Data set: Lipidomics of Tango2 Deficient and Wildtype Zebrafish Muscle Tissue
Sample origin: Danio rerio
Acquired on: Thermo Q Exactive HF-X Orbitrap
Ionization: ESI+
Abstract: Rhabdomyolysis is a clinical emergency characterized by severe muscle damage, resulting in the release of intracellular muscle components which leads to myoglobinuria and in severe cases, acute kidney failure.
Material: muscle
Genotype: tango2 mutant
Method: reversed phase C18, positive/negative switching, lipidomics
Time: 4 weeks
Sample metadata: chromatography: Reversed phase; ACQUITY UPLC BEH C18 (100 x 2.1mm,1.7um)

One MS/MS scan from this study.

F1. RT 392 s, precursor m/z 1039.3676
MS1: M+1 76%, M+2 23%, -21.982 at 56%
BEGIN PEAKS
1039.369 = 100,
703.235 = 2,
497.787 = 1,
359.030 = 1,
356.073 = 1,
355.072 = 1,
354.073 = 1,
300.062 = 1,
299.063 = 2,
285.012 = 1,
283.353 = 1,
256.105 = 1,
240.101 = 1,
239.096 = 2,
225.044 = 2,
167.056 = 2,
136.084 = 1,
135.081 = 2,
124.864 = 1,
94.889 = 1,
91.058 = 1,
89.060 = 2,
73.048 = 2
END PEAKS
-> Likely siloxane background ion.
